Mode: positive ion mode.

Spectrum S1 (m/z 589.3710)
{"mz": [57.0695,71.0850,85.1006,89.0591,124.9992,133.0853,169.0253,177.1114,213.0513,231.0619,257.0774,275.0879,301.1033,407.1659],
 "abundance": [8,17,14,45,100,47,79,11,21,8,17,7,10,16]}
Ion C27H58O11P+, likely [M+H]+ of C27H57O11P; structure open. Likely class: Organic phosphoric acids and derivatives. Estimated probability 0.80. Retention time: 602 s.
Peak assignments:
  m/z 57.0695 C4H9+
  m/z 71.0850 C5H11+
  m/z 85.1006 C6H13+
  m/z 89.0591 C4H9O2+
  m/z 124.9992 C2H6O4P+
  m/z 169.0253 C4H10O5P+
  m/z 177.1114 C8H17O4+
  m/z 213.0513 C6H14O6P+
  m/z 231.0619 C6H16O7P+
  m/z 257.0774 C8H18O7P+
  m/z 275.0879 C8H20O8P+
  m/z 301.1033 C10H22O8P+
  m/z 407.1659 C14H32O11P+
Ranked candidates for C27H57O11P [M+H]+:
  6% CCCCCCCCCCCCCOCCOCCOCCOCCOCCOCCOCCOP(=O)(O)O (in silico)
  4% CC(C)CCCCCCCCCCOCCOCCOCCOCCOCCOCCOCCOP(=O)(O)O (in silico)
  90% something else

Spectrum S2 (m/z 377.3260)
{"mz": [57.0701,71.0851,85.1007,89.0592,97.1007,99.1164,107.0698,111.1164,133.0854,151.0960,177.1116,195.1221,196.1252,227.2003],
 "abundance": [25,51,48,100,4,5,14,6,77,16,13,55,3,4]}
Tentatively 2-[2-[2-(2-tridecoxyethoxy)ethoxy]ethoxy]ethanol, CCCCCCCCCCCCCOCCOCCOCCOCCO or a related isomer (C21H44O5, [M+H]+). Likely class: Organooxygen compounds. Estimated probability 0.58. Retention time: 609 s.
Peak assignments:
  m/z 57.0701 C4H9+
  m/z 71.0851 C5H11+
  m/z 85.1007 C6H13+
  m/z 97.1007 C7H13+
  m/z 99.1164 C7H15+
  m/z 107.0698 C4H11O3+
  m/z 111.1164 C8H15+
  m/z 151.0960 C6H15O4+
  m/z 195.1221 C8H19O5+
Ranked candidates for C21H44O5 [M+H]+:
  58% 2-[2-[2-(2-tridecoxyethoxy)ethoxy]ethoxy]ethanol, CCCCCCCCCCCCCOCCOCCOCCOCCO
  42% something else

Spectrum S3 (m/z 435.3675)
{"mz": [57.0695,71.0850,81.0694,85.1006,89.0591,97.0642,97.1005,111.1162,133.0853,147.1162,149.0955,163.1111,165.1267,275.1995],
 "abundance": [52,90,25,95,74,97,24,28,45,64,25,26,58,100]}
Ion C24H51O6+, likely [M+H]+ of C24H50O6; structure open. Likely class: Organooxygen compounds. A better scan would help confirm this. Estimated probability 0.90. Retention time: 623 s.
Peak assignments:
  m/z 57.0695 C4H9+
  m/z 71.0850 C5H11+
  m/z 81.0694 C6H9+
  m/z 85.1006 C6H13+
  m/z 97.0642 C6H9O+
  m/z 97.1005 C7H13+
  m/z 111.1162 C8H15+
  m/z 147.1162 C11H15+
  m/z 149.0955 C10H13O+
  m/z 163.1111 C11H15O+
  m/z 165.1267 C11H17O+
Ranked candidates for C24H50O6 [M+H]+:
  48% CCCCCCCCCCCCCCOCCOCCOCCOCCOCCO
  52% something else

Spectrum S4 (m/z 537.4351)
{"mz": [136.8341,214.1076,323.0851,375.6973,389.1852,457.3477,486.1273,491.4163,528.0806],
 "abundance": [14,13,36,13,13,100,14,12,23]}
Composition C29H61O8+; not identified further. A better scan would help confirm this. Retention time: 631 s.

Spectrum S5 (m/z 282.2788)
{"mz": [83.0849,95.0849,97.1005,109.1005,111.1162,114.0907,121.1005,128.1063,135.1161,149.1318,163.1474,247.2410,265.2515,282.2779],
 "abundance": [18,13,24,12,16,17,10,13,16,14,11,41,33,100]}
A weak lead: FA 18:1 amide, C18H35NO, [M+H]+. Estimated probability 0.51. Retention time: 633 s.
Peak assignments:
  m/z 83.0849 C6H11+
  m/z 95.0849 C7H11+
  m/z 97.1005 C7H13+
  m/z 109.1005 C8H13+
  m/z 111.1162 C8H15+
  m/z 114.0907 C6H12NO+
  m/z 121.1005 C9H13+
  m/z 128.1063 C7H14NO+
  m/z 135.1161 C10H15+
  m/z 149.1318 C11H17+
  m/z 247.2410 C18H31+ (loss of H2O + NH3)
  m/z 265.2515 C18H33O+ (loss of NH3)
  m/z 282.2779 C18H36NO+ precursor

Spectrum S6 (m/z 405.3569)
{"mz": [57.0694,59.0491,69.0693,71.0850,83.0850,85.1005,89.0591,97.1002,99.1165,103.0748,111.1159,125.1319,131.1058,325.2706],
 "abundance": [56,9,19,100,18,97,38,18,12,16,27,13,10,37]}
Ion C23H49O5+, likely [M+H]+ of C23H48O5; structure open. Estimated probability 0.78. Retention time: 635 s.
Peak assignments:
  m/z 57.0694 C4H9+
  m/z 59.0491 C3H7O+
  m/z 69.0693 C5H9+
  m/z 71.0850 C5H11+
  m/z 83.0850 C6H11+
  m/z 85.1005 C6H13+
  m/z 97.1002 C7H13+
  m/z 99.1165 C7H15+
  m/z 103.0748 C5H11O2+
  m/z 111.1159 C8H15+
  m/z 125.1319 C9H17+
  m/z 131.1058 C7H15O2+

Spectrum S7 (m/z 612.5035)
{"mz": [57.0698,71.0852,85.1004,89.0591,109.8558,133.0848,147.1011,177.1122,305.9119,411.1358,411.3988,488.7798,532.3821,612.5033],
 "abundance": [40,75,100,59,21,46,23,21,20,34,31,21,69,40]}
Tentatively CCCCCCCCCCCCCCCCOCCOCCOCCOCCOCCOCCOCCOCCO or a related isomer (C32H66O9, [M+NH4]+). Likely class: Organooxygen compounds. Estimated probability 0.66. Retention time: 639 s.
Peak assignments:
  m/z 57.0698 C4H9+
  m/z 71.0852 C5H11+
  m/z 85.1004 C6H13+
  m/z 147.1011 C7H15O3+
  m/z 612.5033 C32H70NO9+ precursor
Ranked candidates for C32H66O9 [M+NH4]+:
  66% CCCCCCCCCCCCCCCCOCCOCCOCCOCCOCCOCCOCCOCCO
  34% something else

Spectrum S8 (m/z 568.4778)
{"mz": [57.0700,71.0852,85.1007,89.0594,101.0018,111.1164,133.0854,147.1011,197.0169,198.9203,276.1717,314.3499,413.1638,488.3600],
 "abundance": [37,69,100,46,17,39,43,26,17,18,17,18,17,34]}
Ion C30H66NO8+, likely [M+NH4]+ of C30H62O8; structure open. Estimated probability 0.80. Retention time: 644 s.
Peak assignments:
  m/z 57.0700 C4H9+
  m/z 71.0852 C5H11+
  m/z 85.1007 C6H13+
  m/z 111.1164 C8H15+
  m/z 147.1011 C7H15O3+
Ranked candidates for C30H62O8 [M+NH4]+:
  44% CCCCCCCCCCCCCCCCOCCOCCOCCOCCOCCOCCOCCO
  5% CCCCCCCCOCCOCCOCCOCCOCCOCCOCCOCCCCCCCC
  51% something else

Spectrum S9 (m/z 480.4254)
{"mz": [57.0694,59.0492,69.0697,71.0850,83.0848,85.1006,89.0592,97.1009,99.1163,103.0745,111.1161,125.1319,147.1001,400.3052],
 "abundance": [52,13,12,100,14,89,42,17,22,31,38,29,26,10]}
Tentatively CCCCCCCCCCCCCOCC(C)OCC(C)OCC(C)OCCOCCO or a related isomer (C26H54O6, [M+NH4]+). Likely class: Organooxygen compounds. Estimated probability 0.51. Retention time: 650 s.
Peak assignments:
  m/z 57.0694 C4H9+
  m/z 59.0492 C3H7O+
  m/z 69.0697 C5H9+
  m/z 71.0850 C5H11+
  m/z 83.0848 C6H11+
  m/z 85.1006 C6H13+
  m/z 97.1009 C7H13+
  m/z 99.1163 C7H15+
  m/z 103.0745 C5H11O2+
  m/z 111.1161 C8H15+
  m/z 125.1319 C9H17+
  m/z 147.1001 C7H15O3+
Ranked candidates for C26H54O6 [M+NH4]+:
  35% CCCCCCCCCCCCCOCC(C)OCC(C)OCC(C)OCCOCCO
  5% CCCCCCCCCCCCCCOCC(C)OCC(C)OCCOCCOCCO
  60% something else

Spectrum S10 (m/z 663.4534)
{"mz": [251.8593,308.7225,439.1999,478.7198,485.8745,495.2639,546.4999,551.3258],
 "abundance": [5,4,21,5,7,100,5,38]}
Likely Tris(2,4-di-tert-butylphenyl)phosphate, CC(C)(C)c1ccc(OP(=O)(Oc2ccc(C(C)(C)C)cc2C(C)(C)C)Oc2ccc(C(C)(C)C)cc2C(C)(C)C)c(C(C)(C)C)c1 (C42H63O4P, [M+H]+). Likely class: Organic phosphoric acids and derivatives. Estimated probability 0.78. Retention time: 666 s.
Peak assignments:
  m/z 495.2639 C30H40O4P+
  m/z 551.3258 C34H48O4P+
Ranked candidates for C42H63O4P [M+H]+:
  78% Tris(2,4-di-tert-butylphenyl)phosphate, CC(C)(C)c1ccc(OP(=O)(Oc2ccc(C(C)(C)C)cc2C(C)(C)C)Oc2ccc(C(C)(C)C)cc2C(C)(C)C)c(C(C)(C)C)c1
  4% tris(3,5-ditert-butylphenyl) phosphate, CC(C)(C)c1cc(OP(=O)(Oc2cc(C(C)(C)C)cc(C(C)(C)C)c2)Oc2cc(C(C)(C)C)cc(C(C)(C)C)c2)cc(C(C)(C)C)c1
  18% something else

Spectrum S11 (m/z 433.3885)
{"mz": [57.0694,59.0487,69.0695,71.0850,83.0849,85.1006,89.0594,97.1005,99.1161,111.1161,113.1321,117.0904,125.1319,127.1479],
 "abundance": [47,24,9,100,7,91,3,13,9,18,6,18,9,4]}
Ion C25H53O5+, likely [M+H]+ of C25H52O5; structure open. Likely class: Organooxygen compounds. Estimated probability 0.86. Retention time: 670 s.
Peak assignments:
  m/z 57.0694 C4H9+
  m/z 59.0487 C3H7O+
  m/z 69.0695 C5H9+
  m/z 71.0850 C5H11+
  m/z 83.0849 C6H11+
  m/z 85.1006 C6H13+
  m/z 97.1005 C7H13+
  m/z 99.1161 C7H15+
  m/z 111.1161 C8H15+
  m/z 113.1321 C8H17+
  m/z 117.0904 C6H13O2+
  m/z 125.1319 C9H17+
Ranked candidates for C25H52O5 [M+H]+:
  16% CCCCCCCCCCCCCOCC(C)OCC(C)OCC(C)OCC(C)O (in silico)
  84% something else

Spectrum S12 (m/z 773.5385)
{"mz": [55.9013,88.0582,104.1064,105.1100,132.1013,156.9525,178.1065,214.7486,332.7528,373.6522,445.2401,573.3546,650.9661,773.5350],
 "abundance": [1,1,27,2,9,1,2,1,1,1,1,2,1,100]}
Composition C40H78NaO12+; not identified further. This ion alone may not settle the call. Retention time: 686 s.

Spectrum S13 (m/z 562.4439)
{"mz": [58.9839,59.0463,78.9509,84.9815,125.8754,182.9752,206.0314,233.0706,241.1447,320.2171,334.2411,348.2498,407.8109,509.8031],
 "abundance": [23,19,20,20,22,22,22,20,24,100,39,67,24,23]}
Composition C32H61NNaO5+; not identified further. A better scan would help confirm this. Retention time: 753 s.

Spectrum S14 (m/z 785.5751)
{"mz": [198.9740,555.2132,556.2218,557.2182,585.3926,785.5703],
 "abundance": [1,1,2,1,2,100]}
Best ion formula, uncertain: C42H82NaO11+. This ion alone may not settle the call. Retention time: 757 s.

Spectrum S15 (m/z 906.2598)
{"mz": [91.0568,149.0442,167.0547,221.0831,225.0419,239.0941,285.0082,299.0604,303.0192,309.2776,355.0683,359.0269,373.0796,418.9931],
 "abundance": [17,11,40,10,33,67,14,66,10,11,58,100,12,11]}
Likely siloxane background ion. Estimated probability 0.95. Retention time: 758 s.

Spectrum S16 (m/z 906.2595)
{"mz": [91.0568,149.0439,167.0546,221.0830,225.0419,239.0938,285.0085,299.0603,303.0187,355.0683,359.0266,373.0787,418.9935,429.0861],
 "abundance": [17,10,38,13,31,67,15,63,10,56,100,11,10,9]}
Likely siloxane background ion. Estimated probability 0.95. Retention time: 760 s.

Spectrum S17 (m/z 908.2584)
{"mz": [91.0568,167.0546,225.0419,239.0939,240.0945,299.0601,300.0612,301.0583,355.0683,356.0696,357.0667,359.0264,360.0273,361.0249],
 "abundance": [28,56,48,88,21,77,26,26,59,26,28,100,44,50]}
Likely siloxane background ion. Estimated probability 0.95. Retention time: 761 s.

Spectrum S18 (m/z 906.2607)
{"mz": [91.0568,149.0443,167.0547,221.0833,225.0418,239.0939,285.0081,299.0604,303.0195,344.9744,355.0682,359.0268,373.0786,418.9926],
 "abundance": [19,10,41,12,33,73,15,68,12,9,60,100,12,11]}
Likely siloxane background ion. Estimated probability 0.95. Retention time: 772 s.

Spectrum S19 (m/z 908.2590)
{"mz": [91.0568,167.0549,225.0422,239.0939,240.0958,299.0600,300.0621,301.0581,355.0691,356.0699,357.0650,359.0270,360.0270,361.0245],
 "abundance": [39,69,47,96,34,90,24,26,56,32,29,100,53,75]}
Likely siloxane background ion. Estimated probability 0.95. Retention time: 775 s.

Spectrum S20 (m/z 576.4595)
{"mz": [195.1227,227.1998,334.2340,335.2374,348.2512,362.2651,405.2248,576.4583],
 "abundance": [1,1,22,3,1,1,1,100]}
Likely NAGly 15:0/16:0, CCCCCCCCCCCCCCC(=O)OC(CCCCCCCC)CCCCCCC(=O)NCC(=O)O or a close isomer (C33H63NO5, [M+Na]+). Likely class: Carboxylic acids and derivatives. Estimated probability 0.88. Retention time: 788 s.
Peak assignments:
  m/z 227.1998 C14H27O2+
  m/z 334.2340 C18H33NNaO3+
  m/z 362.2651 C20H37NNaO3+
  m/z 576.4583 C33H63NNaO5+ precursor
Ranked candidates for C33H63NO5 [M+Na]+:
  29% Topostin B-553, CCCCCCCCCCCCCC(CC(=O)NCC(=O)O)OC(=O)CCCCCCCCCCCC(C)C
  26% NAGly 15:0/16:0, CCCCCCCCCCCCCCC(=O)OC(CCCCCCCC)CCCCCCC(=O)NCC(=O)O
  8% CC(C)CCCCCCCCCCCC(=O)OC(CCCCCCCCCCC(C)C)CC(=O)NCC(=O)O
  5% CC(C)CCCCCCCCCCCC(CC(=O)NCC(=O)O)OC(=O)CCCCCCCCCCC(C)C
  32% something else

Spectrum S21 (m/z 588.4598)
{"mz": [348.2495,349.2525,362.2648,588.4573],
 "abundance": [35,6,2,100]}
Ion C34H63NNaO5+, likely [M+Na]+ of C34H63NO5; structure open. Likely class: Carboxylic acids and derivatives. Estimated probability 0.98. Retention time: 789 s.
Peak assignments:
  m/z 348.2495 C19H35NNaO3+
  m/z 362.2648 C20H37NNaO3+
  m/z 588.4573 C34H63NNaO5+ precursor
Ranked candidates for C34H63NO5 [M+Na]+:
  30% CC(C)CCCCCCCC=CCCC(=O)OC(CCCCCCCCCCCC(C)C)CC(=O)NCC(=O)O
  14% CCCCCC=CCCCCCCCC(=O)OC(CCCCCCCC)CCCCCCCC(=O)NCC(=O)O
  3% 2-[9-[(Z)-tetradec-9-enoyl]oxyoctadecanoylamino]acetic acid, CCCCC=CCCCCCCCC(=O)OC(CCCCCCCCC)CCCCCCCC(=O)NCC(=O)O
  53% something else

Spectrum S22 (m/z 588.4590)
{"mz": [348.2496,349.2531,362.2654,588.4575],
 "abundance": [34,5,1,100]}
Ion C34H63NNaO5+, likely [M+Na]+ of C34H63NO5; structure open. Likely class: Carboxylic acids and derivatives. Estimated probability 0.98. Retention time: 790 s.
Peak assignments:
  m/z 348.2496 C19H35NNaO3+
  m/z 362.2654 C20H37NNaO3+
  m/z 588.4575 C34H63NNaO5+ precursor
Ranked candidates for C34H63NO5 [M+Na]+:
  30% CC(C)CCCCCCCC=CCCC(=O)OC(CCCCCCCCCCCC(C)C)CC(=O)NCC(=O)O
  14% CCCCCC=CCCCCCCCC(=O)OC(CCCCCCCC)CCCCCCCC(=O)NCC(=O)O
  3% 2-[9-[(Z)-tetradec-9-enoyl]oxyoctadecanoylamino]acetic acid, CCCCC=CCCCCCCCC(=O)OC(CCCCCCCCC)CCCCCCCC(=O)NCC(=O)O
  53% something else

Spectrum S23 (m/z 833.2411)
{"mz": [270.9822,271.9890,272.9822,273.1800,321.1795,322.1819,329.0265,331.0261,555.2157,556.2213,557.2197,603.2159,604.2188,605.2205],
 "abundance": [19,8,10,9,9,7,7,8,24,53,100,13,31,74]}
Likely siloxane background ion. A better scan would help confirm this. Estimated probability 0.93. Retention time: 826 s.

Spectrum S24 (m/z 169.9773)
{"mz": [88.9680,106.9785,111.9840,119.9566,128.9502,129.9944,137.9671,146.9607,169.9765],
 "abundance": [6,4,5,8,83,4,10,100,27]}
Likely inorganic or metal-containing ion. Estimated probability 0.80. Retention time: 837 s.

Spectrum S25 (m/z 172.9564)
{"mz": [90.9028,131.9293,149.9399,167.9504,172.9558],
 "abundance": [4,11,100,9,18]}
Likely inorganic or metal-containing ion. Estimated probability 0.80. Retention time: 838 s.

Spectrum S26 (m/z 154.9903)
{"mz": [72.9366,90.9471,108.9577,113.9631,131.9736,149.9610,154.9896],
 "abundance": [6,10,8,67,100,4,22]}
Likely inorganic or metal-containing ion. Estimated probability 0.80. Retention time: 839 s.

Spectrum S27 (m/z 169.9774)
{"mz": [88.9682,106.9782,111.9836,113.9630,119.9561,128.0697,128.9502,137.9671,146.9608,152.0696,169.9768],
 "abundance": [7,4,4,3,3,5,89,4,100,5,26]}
Likely inorganic or metal-containing ion. Estimated probability 0.80. Retention time: 839 s.

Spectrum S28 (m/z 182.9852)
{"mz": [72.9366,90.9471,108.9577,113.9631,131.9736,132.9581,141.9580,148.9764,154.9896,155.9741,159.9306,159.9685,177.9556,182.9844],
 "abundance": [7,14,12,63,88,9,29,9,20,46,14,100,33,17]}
Likely inorganic or metal-containing ion. Estimated probability 0.80. Retention time: 840 s.

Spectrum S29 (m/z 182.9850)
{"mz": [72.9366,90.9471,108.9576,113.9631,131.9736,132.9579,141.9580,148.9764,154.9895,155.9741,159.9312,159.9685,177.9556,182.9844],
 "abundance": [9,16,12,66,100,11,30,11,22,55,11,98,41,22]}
Likely inorganic or metal-containing ion. Estimated probability 0.80. Retention time: 841 s.

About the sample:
Source given for the study: environmental samples
Mass spectrometer: LTQ Orbitrap Elite
Sample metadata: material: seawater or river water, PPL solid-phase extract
Title: IB2020 Ocean-Air transport Non-targted MS/MS pos/neg mode (Full Dataset)
